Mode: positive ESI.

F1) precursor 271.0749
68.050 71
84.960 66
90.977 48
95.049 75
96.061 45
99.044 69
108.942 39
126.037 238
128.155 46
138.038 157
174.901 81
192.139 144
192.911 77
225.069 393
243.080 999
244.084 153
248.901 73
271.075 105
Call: Best ion formula, uncertain: C11H15N2O4S+. RT 1.8 min.
Fragment ions: 68.050 = C4H6N+; 95.049 = C6H7O+; 99.044 = C5H7O2+; 126.037 = C6H8NS+; 138.038 = C7H8NS+; 225.069 = C10H13N2O2S+; 243.080 = C10H15N2O3S+; 271.075 = precursor

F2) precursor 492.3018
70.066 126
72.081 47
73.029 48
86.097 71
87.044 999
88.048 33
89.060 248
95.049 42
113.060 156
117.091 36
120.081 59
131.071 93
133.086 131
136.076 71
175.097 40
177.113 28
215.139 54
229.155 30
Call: Best ion formula, uncertain: C20H46NO12+. RT 2.5 min.
Fragment ions: 73.029 = C3H5O2+; 87.044 = C4H7O2+; 89.060 = C4H9O2+; 95.049 = C6H7O+; 113.060 = C6H9O2+; 131.071 = C6H11O3+; 133.086 = C6H13O3+; 175.097 = C8H15O4+

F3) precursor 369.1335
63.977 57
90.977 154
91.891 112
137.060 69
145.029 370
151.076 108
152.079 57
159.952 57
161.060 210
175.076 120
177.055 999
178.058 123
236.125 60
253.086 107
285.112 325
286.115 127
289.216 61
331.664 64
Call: [M+H]+ of C21H20O6, probably curcumin, COc1cc(C=CC(=O)CC(=O)C=Cc2ccc(O)c(OC)c2)ccc1O. RT 5.5 min.
Chance of each structure for C21H20O6 [M+H]+: curcumin, COc1cc(C=CC(=O)CC(=O)C=Cc2ccc(O)c(OC)c2)ccc1O, p=82%; not listed, p=18%
Fragment ions: 137.060 = C8H9O2+; 145.029 = C9H5O2+; 151.076 = C9H11O2+ (*C=Cc1ccc(O)c(OC)c1); 161.060 = C10H9O2+; 175.076 = C11H11O2+; 177.055 = C10H9O3+ feruloyl acylium; 253.086 = C16H13O3+; 285.112 = C17H17O4+

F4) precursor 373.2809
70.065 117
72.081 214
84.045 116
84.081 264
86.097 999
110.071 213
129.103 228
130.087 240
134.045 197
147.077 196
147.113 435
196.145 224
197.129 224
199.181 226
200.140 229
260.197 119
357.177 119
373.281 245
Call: Tentatively leucylisoleucyllysine, CCC(C)C(NC(=O)C(N)CC(C)C)C(=O)NC(CCCCN)C(=O)O or a related isomer (C18H36N4O4, [M+H]+). Likely class: Polypeptides. RT 0.5 min.
Fragment ions: 70.065 = C4H8N+; 72.081 = C4H10N+; 84.045 = C4H6NO+; 84.081 = C5H10N+; 86.097 = C5H12N+; 110.071 = C5H8N3+; 129.103 = C6H13N2O+; 130.087 = C6H12NO2+; 134.045 = C4H8NO4+; 147.077 = C5H11N2O3+; 147.113 = C6H15N2O2+; 196.145 = C10H18N3O+; 197.129 = C10H17N2O2+; 199.181 = C11H23N2O+; 200.140 = C9H18N3O2+; 260.197 = C12H26N3O3+; 373.281 = precursor

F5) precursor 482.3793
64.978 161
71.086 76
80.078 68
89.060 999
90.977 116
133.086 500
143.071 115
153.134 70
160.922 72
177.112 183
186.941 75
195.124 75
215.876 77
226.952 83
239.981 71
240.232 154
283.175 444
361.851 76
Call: Fragments with one fitting formula: 143.071 C7H11O3+, 133.086 C6H13O3+, 89.060 C4H9O2+, 71.086 C5H11+. RT 6.7 min.

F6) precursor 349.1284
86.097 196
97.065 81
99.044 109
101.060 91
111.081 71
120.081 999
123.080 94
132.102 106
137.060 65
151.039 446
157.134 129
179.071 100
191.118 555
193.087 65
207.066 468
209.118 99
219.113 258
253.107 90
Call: Fragments with one fitting formula: 157.134 C8H17N2O+, 137.060 C8H9O2+, 132.102 C6H14NO2+, 123.080 C8H11O+, 120.081 C8H10N+, 111.081 C7H11O+, 101.060 C5H9O2+, 99.044 C5H7O2+, 97.065 C6H9O+, 86.097 C5H12N+. RT 2.8 min.

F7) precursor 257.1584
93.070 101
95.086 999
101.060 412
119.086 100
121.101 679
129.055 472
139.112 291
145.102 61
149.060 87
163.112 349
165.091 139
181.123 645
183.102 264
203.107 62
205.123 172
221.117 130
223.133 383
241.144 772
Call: Fragments with one fitting formula: 139.112 C9H15O+, 121.101 C9H13+, 101.060 C5H9O2+, 95.086 C7H11+, 93.070 C7H9+. RT 3.2 min.

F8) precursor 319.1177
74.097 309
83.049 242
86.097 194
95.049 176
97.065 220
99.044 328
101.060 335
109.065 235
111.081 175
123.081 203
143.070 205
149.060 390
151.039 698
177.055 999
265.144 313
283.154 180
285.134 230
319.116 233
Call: Fragments with one fitting formula: 143.070 C7H11O3+, 123.081 C8H11O+, 111.081 C7H11O+, 109.065 C7H9O+, 101.060 C5H9O2+, 99.044 C5H7O2+, 97.065 C6H9O+, 95.049 C6H7O+, 86.097 C5H12N+, 83.049 C5H7O+, 74.097 C4H12N+. RT 2.9 min.

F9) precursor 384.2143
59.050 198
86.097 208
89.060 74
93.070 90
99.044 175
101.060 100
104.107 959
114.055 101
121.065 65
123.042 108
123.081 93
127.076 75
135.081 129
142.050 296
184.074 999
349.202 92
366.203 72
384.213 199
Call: Likely the lipid LPC 8:0 (C16H34NO7P, [M+H]+). RT 3.4 min.
Fragment ions: 59.050 = C3H7O+; 86.097 = C5H12N+; 89.060 = C4H9O2+; 93.070 = C7H9+; 99.044 = C5H7O2+; 101.060 = C5H9O2+; 104.107 = C5H14NO+; 114.055 = C5H8NO2+; 121.065 = C8H9O+; 123.081 = C8H11O+; 127.076 = C7H11O2+; 135.081 = C9H11O+; 142.050 = C6H8NO3+; 184.074 = C5H15NO4P+; 384.213 = precursor

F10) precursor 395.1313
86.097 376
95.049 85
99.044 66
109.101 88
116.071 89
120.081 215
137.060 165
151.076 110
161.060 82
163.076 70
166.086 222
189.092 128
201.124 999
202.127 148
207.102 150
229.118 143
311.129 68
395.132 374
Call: Fragments with one fitting formula: 137.060 C8H9O2+, 120.081 C8H10N+, 116.071 C5H10NO2+, 109.101 C8H13+, 99.044 C5H7O2+, 95.049 C6H7O+, 86.097 C5H12N+. RT 2.9 min.

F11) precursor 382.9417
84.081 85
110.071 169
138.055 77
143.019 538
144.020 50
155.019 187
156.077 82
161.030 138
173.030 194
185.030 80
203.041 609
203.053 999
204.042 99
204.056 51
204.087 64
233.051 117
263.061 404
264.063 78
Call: Fragments with one fitting formula: 156.077 C6H10N3O2+, 138.055 C7H8NO2+, 110.071 C5H8N3+, 84.081 C5H10N+. RT 0.2 min.

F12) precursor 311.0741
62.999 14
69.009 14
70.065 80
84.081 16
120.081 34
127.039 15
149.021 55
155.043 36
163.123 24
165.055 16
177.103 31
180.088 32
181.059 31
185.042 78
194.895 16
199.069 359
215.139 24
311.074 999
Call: Precursor loses C6H10O5 to 149.021. Fragments with one fitting formula: 120.081 C8H10N+, 70.065 C4H8N+. RT 0.7 min.

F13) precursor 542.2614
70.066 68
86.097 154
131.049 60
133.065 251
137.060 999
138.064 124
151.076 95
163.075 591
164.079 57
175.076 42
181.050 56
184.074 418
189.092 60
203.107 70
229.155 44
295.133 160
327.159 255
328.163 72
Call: Fragments with one fitting formula: 151.076 C9H11O2+, 137.060 C8H9O2+, 86.097 C5H12N+, 70.066 C4H8N+. RT 2.9 min.

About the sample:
Source: Homo sapiens
MS platform: Q Exactive
Study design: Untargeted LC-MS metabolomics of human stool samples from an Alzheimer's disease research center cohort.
Sample metadata: material: stool
Data set: U19 Stanford ADRC Samples
